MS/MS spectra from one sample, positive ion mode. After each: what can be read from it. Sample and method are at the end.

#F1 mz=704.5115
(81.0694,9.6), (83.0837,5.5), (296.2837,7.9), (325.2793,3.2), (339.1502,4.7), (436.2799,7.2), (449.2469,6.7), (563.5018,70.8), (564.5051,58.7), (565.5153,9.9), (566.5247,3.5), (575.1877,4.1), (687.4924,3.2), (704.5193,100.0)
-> Ion formula probably C34H74NO13+. A better scan would help confirm this. tR 140 s.

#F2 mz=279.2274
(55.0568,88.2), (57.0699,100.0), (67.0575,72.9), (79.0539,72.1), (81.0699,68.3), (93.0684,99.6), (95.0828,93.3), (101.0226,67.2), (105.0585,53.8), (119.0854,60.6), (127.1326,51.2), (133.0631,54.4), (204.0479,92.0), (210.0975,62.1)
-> Ion formula probably C16H32NaO2+. This ion alone may not settle the call. Some main peaks are unassigned, so the spectrum may be mixed. tR 129 s.

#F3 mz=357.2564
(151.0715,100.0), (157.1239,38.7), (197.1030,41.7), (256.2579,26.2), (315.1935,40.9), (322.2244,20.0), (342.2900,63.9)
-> Composition C18H38NaO5+; not identified further. This ion alone may not settle the call. tR 146 s.

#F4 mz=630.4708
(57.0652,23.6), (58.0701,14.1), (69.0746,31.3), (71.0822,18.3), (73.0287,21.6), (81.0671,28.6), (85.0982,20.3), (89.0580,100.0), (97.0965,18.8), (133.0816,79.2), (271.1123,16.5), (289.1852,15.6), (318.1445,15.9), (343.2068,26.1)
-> Ion formula probably C31H68NO11+. A better scan would help confirm this. Some main peaks are unassigned, so the spectrum may be mixed. tR 147 s.

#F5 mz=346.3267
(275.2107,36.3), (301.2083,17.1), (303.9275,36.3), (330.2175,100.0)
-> Ion formula probably C20H44NO3+. A better scan would help confirm this. tR 135 s.

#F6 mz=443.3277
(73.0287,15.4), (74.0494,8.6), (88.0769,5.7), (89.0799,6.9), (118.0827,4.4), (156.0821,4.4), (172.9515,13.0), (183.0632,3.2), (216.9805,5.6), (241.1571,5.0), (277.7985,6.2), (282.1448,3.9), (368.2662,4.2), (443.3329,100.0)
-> Reads as siloxane background ion. A better scan would help confirm this. tR 158 s.

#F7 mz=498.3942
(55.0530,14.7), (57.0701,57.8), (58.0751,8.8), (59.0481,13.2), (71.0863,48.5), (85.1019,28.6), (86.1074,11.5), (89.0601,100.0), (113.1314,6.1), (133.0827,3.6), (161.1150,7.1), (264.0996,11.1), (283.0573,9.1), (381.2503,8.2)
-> Tentatively CCCCCCCCCCCOCCOCCOCCOCCOCCOCCOCCO or a related isomer (C25H52O8, [M+NH4]+). Class: Organooxygen compounds. tR 149 s.
Structure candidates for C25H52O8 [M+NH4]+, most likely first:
0.53 CCCCCCCCCCCOCCOCCOCCOCCOCCOCCOCCO
0.47 not listed
Fragment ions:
55.0530 C4H7+
57.0701 C4H9+
59.0481 C3H7O+
71.0863 C5H11+
85.1019 C6H13+
89.0601 C4H9O2+
113.1314 C8H17+

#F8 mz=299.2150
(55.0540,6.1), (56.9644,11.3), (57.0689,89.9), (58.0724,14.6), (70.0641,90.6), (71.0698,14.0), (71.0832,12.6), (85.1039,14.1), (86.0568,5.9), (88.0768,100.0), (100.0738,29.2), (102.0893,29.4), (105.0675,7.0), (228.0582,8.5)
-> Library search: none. No confident formula. Fragments with one fitting formula: 88.0768 C4H10NO+, 70.0641 C4H8N+, 57.0689 C4H9+, 55.0540 C4H7+. tR 136 s.

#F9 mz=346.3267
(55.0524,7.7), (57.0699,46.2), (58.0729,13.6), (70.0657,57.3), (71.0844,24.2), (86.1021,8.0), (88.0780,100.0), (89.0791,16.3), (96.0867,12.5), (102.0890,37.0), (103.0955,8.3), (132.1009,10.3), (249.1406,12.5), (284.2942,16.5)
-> Ion formula probably C20H44NO3+. A better scan would help confirm this. Some main peaks are unassigned, so the spectrum may be mixed. tR 135 s.

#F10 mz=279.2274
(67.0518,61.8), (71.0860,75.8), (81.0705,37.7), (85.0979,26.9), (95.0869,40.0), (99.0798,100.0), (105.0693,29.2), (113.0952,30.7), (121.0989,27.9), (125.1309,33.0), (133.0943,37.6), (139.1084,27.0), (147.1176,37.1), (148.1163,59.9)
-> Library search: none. No confident formula. Fragments with one fitting formula: 125.1309 C9H17+, 71.0860 C5H11+. tR 128 s.

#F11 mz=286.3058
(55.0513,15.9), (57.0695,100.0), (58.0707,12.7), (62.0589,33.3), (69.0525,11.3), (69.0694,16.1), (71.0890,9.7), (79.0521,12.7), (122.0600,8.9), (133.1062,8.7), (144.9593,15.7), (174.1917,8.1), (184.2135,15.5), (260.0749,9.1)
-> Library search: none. No confident formula. Fragments with one fitting formula: 69.0694 C5H9+, 62.0589 C2H8NO+, 57.0695 C4H9+. tR 138 s.

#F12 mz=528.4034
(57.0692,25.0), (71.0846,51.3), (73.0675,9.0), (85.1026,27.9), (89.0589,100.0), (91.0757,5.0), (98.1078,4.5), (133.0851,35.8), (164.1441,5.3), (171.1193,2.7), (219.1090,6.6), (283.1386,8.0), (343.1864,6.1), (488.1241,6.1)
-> Tentatively CCCCCCCCCCOCCOCCOCCOCCOCCOCCOCCOCCO or a related isomer (C26H54O9, [M+NH4]+). Class: Organooxygen compounds. tR 141 s.
Structure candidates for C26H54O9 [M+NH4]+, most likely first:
0.68 CCCCCCCCCCOCCOCCOCCOCCOCCOCCOCCOCCO
0.32 not listed
Fragment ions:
57.0692 C4H9+
71.0846 C5H11+
89.0589 C4H9O2+
91.0757 C4H11O2+
133.0851 C6H13O3+
164.1441 C11H18N+
283.1386 C11H23O8+

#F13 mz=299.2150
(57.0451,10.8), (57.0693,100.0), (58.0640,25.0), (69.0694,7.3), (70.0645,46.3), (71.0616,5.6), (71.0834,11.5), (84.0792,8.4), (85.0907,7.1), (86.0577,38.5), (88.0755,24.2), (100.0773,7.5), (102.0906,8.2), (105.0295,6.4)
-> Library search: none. No confident formula. Fragments with one fitting formula: 88.0755 C4H10NO+, 84.0792 C5H10N+, 71.0616 C3H7N2+, 70.0645 C4H8N+, 69.0694 C5H9+, 58.0640 C3H8N+, 57.0693 C4H9+, 57.0451 C2H5N2+. tR 137 s.

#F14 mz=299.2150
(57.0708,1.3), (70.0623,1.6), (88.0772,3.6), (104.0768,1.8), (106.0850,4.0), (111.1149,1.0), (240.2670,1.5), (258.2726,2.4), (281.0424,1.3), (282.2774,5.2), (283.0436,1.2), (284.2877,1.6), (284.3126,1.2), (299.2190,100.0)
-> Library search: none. No confident formula. Fragments with one fitting formula: 111.1149 C8H15+, 106.0850 C4H12NO2+, 57.0708 C4H9+. tR 136 s.

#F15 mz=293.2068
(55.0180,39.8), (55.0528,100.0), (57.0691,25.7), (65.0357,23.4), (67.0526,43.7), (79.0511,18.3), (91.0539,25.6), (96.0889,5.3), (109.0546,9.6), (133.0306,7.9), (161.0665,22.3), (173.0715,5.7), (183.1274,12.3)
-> Ion formula probably C18H29O3+. A better scan would help confirm this. tR 141 s.
Fragment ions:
55.0180 C3H3O+
55.0528 C4H7+
57.0691 C4H9+
67.0526 C5H7+
91.0539 C7H7+

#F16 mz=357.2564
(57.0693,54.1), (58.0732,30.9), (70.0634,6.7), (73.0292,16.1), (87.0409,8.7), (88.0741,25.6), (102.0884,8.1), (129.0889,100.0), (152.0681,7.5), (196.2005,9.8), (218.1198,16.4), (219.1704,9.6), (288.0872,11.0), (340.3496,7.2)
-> Composition C18H38NaO5+; not identified further. This ion alone may not settle the call. Some main peaks are unassigned, so the spectrum may be mixed. tR 146 s.

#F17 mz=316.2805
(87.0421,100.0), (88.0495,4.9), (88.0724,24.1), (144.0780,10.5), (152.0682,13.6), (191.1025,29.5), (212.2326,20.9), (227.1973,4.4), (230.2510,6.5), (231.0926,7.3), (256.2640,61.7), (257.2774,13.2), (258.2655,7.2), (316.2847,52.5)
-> Composition C18H38NO3+; not identified further. A better scan would help confirm this. Some main peaks are unassigned, so the spectrum may be mixed. tR 128 s.

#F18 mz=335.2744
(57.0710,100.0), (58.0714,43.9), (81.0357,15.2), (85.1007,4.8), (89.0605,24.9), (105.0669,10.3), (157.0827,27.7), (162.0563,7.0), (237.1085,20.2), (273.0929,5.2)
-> Ion C18H39O5+, likely [M+H]+ of C18H38O5; structure open. Class: Organooxygen compounds. A better scan would help confirm this. tR 144 s.
Structure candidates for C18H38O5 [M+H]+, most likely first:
0.42 2-[2-[2-(2-decoxyethoxy)ethoxy]ethoxy]ethanol, CCCCCCCCCCOCCOCCOCCOCCO
0.05 2-[2-[2-[2-(3-methylnonoxy)ethoxy]ethoxy]ethoxy]ethanol, CCCCCCC(C)CCOCCOCCOCCOCCO
0.53 not listed
Fragment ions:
57.0710 C4H9+
85.1007 C6H13+

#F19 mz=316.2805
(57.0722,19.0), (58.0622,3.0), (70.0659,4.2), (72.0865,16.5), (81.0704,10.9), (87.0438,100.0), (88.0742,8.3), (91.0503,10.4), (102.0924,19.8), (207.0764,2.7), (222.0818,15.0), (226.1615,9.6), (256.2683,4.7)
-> Composition C18H38NO3+; not identified further. A better scan would help confirm this. tR 128 s.
Fragment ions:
70.0659 C4H8N+
81.0704 C6H9+
87.0438 C4H7O2+
88.0742 C4H10NO+
102.0924 C5H12NO+

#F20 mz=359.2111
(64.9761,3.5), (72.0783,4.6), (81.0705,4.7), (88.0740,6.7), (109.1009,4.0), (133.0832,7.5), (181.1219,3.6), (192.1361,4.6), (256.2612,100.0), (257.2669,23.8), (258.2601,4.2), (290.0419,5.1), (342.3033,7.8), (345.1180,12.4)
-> Ion formula probably C21H28FN2O2+. A better scan would help confirm this. Some main peaks are unassigned, so the spectrum may be mixed. tR 130 s.

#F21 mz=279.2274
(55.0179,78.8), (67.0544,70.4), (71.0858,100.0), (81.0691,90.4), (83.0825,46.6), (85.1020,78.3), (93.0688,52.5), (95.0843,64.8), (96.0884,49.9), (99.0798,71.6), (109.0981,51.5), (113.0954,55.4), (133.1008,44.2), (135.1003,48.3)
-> Ion formula probably C16H32NaO2+. This ion alone may not settle the call. tR 128 s.
Fragment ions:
55.0179 C3H3O+
67.0544 C5H7+
71.0858 C5H11+
81.0691 C6H9+
85.1020 C6H13+
93.0688 C7H9+
99.0798 C6H11O+
113.0954 C7H13O+

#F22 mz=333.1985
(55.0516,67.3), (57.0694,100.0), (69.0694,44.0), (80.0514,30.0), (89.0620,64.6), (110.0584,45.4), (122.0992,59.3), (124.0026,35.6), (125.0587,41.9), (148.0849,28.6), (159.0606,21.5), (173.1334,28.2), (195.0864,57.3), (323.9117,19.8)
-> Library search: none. No confident formula. Fragments with one fitting formula: 69.0694 C5H9+, 57.0694 C4H9+. tR 142 s.

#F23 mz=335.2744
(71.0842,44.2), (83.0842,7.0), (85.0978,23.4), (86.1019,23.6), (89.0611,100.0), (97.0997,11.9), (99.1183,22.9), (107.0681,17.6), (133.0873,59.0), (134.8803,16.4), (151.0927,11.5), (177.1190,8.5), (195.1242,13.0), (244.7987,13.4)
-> Composition C18H39O5+; not identified further. A better scan would help confirm this. tR 144 s.

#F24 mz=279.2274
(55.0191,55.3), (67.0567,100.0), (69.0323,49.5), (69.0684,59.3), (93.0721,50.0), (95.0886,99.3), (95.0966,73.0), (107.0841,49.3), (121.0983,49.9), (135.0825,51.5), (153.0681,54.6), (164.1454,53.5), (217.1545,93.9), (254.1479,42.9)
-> Ion formula probably C16H32NaO2+. This ion alone may not settle the call. Some main peaks are unassigned, so the spectrum may be mixed. tR 129 s.

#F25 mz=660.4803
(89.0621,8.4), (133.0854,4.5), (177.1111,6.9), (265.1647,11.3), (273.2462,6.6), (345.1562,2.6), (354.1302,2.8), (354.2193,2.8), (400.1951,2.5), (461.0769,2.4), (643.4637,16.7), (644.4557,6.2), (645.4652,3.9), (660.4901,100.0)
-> Ion formula probably C32H70NO12+. A better scan would help confirm this. tR 139 s.
Fragment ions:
133.0854 C6H13O3+
177.1111 C8H17O4+
265.1647 C12H25O6+
643.4637 C32H67O12+
644.4557 C31H66NO12+
660.4901 C32H70NO12+ precursor

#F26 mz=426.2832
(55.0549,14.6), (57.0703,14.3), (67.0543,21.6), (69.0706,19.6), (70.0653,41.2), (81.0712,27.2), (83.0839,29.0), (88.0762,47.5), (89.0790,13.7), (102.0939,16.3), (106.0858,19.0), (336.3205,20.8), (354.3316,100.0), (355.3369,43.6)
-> Ion formula probably C23H40NO6+. tR 158 s.
Fragment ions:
55.0549 C4H7+
57.0703 C4H9+
67.0543 C5H7+
69.0706 C5H9+
70.0653 C4H8N+
81.0712 C6H9+
83.0839 C6H11+
88.0762 C4H10NO+
106.0858 C4H12NO2+

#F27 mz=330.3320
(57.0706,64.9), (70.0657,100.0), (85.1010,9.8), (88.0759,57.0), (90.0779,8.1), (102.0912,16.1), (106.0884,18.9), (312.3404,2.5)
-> Tentatively 2-[hexadecyl(2-hydroxyethyl)amino]ethanol, CCCCCCCCCCCCCCCCN(CCO)CCO or a related isomer (C20H43NO2, [M+H]+). tR 152 s.
Structure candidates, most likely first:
0.53 2-[hexadecyl(2-hydroxyethyl)amino]ethanol, CCCCCCCCCCCCCCCCN(CCO)CCO as [M+H]+
0.04 eicosanoate, CCCCCCCCCCCCCCCCCCCC(=O)O as [M+NH4]+
0.43 not listed
Fragment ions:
57.0706 C4H9+
70.0657 C4H8N+
85.1010 C6H13+
88.0759 C4H10NO+
102.0912 C5H12NO+

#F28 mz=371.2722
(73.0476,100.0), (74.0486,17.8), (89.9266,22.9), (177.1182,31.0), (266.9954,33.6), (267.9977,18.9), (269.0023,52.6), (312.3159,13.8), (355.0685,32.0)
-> Ion formula probably C19H40NaO5+. This ion alone may not settle the call. tR 152 s.

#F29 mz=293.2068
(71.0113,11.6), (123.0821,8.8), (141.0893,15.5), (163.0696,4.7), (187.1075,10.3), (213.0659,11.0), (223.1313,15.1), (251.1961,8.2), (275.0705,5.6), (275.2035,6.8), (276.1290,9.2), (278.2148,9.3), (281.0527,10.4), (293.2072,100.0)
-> Ion formula probably C18H29O3+. A better scan would help confirm this. tR 141 s.

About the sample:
Source: Antarctic bacteria
Acquired on: Agilent QTOF
Treatment: untreated control
Medium: ISP2
Data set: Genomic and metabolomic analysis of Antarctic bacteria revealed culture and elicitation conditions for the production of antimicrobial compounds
